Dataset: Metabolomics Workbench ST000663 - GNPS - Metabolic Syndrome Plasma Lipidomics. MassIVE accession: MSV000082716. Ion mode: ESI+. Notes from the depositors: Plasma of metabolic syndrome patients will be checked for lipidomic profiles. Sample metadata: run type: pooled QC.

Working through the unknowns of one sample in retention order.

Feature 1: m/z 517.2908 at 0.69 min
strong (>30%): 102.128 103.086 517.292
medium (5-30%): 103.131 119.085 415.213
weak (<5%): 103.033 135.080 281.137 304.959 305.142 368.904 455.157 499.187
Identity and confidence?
By mass alone: 119.085 C9H11+, 103.086 C4H11N2O+, 102.128 C6H16N+.

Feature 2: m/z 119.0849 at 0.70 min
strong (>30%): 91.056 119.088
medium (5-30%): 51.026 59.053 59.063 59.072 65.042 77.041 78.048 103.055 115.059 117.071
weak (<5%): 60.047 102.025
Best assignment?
Neutral losses: C2H4O2 to 59.063. By mass alone: 117.071 C9H9+, 103.055 C8H7+.

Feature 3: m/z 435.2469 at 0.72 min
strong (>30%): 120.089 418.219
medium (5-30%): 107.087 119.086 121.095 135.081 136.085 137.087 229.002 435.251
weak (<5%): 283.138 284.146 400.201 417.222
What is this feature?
Neutral losses: NH3 to 418.219. By mass alone: 135.081 C9H11O+, 119.086 C9H11+.

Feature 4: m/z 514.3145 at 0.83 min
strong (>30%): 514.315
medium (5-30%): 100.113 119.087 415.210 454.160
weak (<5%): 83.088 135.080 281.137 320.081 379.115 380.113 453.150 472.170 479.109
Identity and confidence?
By mass alone: 119.087 C9H11+, 100.113 C6H14N+.

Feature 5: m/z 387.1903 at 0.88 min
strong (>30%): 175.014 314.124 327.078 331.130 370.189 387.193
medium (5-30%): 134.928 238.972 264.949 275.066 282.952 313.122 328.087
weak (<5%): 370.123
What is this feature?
Ion formula probably C21H27N2O5+. This scan alone may not settle the call. (p = 0.74).
Peak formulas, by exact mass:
  275.066 C13H11N2O5+
  331.130 C17H19N2O5+
  387.193 C21H27N2O5+ precursor

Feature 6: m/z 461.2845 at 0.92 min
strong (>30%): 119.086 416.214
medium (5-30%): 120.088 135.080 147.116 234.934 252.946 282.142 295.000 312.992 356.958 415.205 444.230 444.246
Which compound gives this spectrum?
By mass alone: 119.086 C9H11+. Formula candidates: C22H41N2O8+ (51% of fragment height).

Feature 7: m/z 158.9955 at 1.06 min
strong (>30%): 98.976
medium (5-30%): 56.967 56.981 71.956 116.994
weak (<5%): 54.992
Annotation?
Likely inorganic or metal-containing ion. (p = 0.80)

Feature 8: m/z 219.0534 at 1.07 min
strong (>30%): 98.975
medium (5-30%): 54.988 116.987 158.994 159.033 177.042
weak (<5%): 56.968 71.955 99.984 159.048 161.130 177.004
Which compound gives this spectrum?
Likely metal adduct ion. (p = 0.60)

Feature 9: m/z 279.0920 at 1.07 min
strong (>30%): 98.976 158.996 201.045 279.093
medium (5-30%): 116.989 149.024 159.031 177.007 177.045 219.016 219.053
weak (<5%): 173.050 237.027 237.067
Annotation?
The ion is C18H16OP+. Much of the strong signal is not assigned to this ion.

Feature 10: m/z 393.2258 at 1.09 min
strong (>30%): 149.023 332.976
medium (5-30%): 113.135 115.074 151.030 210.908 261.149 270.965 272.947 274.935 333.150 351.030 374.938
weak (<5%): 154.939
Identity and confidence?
Ion formula probably C22H33O6+.

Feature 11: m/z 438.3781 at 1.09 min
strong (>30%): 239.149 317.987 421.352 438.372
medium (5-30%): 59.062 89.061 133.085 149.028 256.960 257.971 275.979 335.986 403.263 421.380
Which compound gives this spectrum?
Neutral losses: NH3 to 421.352.

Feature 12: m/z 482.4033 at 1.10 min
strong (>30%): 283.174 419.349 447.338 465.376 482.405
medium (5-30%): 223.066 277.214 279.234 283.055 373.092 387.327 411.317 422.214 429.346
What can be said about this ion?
The ion is C25H56NO7+. This scan alone may not settle the call.

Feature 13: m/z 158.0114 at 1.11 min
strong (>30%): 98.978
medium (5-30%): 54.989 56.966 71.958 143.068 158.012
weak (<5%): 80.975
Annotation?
Likely inorganic or metal-containing ion. (p = 0.80)

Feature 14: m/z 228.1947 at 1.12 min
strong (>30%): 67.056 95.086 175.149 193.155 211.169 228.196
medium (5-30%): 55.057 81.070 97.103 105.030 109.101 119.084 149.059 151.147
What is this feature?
The ion is C13H26NO2+. Class: Fatty Acyls. This scan alone may not settle the call. (p = 0.98).
Peak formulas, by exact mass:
  81.070 C6H9+
  95.086 C7H11+
  109.101 C8H13+
  119.084 C9H11+
  151.147 C11H19+
  175.149 C13H19+
  211.169 C13H23O2+
  228.196 C13H26NO2+ precursor

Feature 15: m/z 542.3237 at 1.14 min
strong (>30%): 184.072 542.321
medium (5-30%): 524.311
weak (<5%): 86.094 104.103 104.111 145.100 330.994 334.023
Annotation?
Probably LPC 20:5, C28H48NO7P, as [M+H]+. This scan alone may not settle the call. (p = 0.76).
Peak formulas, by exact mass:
  145.100 C11H13+
  184.072 C5H15NO4P+
  524.311 C28H47NO6P+
  542.321 C28H49NO7P+ precursor

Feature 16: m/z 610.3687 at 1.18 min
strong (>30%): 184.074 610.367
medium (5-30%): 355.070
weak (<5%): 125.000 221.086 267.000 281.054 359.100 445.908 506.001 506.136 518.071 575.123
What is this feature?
C29H57NO10P+; most likely C29H56NO10P as [M+H]+. No structure assigned. Class: Glycerophospholipids. (p = 0.88).
Peak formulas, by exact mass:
  125.000 C2H6O4P+
  184.074 C5H15NO4P+
  610.367 C29H57NO10P+ precursor

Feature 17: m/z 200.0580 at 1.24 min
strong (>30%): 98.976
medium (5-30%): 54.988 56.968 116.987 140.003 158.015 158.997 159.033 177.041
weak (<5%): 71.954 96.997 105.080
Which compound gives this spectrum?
Reads as calcium adduct ion (CaC7H14NO3+). (p = 0.58)

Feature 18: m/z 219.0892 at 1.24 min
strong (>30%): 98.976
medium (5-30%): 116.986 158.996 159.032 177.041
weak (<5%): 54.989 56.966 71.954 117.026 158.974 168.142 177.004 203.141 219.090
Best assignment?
Likely metal adduct ion. (p = 0.71)

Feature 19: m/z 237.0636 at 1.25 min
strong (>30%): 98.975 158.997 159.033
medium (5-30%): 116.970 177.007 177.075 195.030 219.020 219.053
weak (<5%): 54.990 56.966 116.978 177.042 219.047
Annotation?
Formula candidates: C6H13N4O4S+ (70% of fragment height).

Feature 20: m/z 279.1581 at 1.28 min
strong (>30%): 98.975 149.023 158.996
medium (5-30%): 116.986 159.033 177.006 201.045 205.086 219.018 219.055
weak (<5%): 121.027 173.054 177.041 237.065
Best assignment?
Reads as calcium adduct ion (CaC10H27N2O4+). (p = 0.73)

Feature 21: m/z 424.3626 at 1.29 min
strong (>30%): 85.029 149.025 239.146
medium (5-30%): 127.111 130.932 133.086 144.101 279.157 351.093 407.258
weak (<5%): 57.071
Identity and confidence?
Ion formula probably C22H50NO6+. This scan alone may not settle the call.

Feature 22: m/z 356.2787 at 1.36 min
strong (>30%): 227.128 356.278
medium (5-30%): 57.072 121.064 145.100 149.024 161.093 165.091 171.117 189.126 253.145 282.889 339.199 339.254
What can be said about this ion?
[M+NH4]+ of C20H34O4, probably CC(C)(C)CC(C)(C)c1ccc(OCCOCCOCCO)cc1. (p = 0.72).
Chance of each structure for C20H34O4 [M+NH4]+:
  CC(C)(C)CC(C)(C)c1ccc(OCCOCCOCCO)cc1: 72%
  other: 28%
Peak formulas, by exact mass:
  121.064 C8H9O+
  145.100 C11H13+
  165.091 C10H13O2+
  171.117 C13H15+
  189.126 C13H17O+
  227.128 C12H19O4+ (*c1ccc(OCCOCCOCCO)cc1)
  339.254 C20H35O4+
  356.278 C20H38NO4+ precursor

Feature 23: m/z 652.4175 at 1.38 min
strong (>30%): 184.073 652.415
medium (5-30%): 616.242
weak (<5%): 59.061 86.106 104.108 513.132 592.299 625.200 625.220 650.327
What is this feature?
Ion formula probably C32H63NO10P+. Class: Glycerophospholipids. (p = 0.81).
Peak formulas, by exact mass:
  184.073 C5H15NO4P+
  652.415 C32H63NO10P+ precursor

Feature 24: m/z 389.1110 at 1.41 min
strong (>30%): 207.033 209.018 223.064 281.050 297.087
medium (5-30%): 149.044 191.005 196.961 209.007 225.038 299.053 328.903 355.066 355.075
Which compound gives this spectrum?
Likely siloxane background ion. (p = 0.95)

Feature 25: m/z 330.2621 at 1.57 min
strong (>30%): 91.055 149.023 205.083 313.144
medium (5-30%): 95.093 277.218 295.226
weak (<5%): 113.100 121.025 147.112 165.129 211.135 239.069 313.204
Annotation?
The ion is C18H36NO4+.

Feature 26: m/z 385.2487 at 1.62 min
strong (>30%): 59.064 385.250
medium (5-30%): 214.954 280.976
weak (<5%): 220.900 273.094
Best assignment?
Ion formula probably C20H37N2O3S+. This scan alone may not settle the call.

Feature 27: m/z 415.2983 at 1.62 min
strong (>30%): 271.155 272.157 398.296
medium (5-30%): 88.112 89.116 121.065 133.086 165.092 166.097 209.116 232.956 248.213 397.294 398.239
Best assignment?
By mass alone: 88.112 C5H14N+.

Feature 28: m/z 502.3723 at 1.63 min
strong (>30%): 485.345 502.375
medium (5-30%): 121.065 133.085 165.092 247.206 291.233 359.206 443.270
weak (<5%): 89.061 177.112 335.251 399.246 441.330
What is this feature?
C27H52NO7+; most likely C27H48O7 as [M+NH4]+. No structure assigned. Class: Benzene and substituted derivatives. (p = 0.89).
Chance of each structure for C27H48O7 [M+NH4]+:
  CCCCCCC(C)(C)c1ccc(OCCOCCOCCOCCOCCOCCO)cc1: 13%
  CCCCCCCCCc1ccc(OCCOCCOCCOCCOCCOCCO)cc1: 12%
  other: 75%
Peak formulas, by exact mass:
  121.065 C8H9O+
  165.092 C10H13O2+
  247.206 C17H27O+
  359.206 C18H31O7+
  485.345 C27H49O7+
  502.375 C27H52NO7+ precursor

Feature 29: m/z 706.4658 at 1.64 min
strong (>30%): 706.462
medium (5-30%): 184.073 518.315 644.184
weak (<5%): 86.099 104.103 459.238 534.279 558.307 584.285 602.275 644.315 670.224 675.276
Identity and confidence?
Ion formula probably C36H69NO10P+.
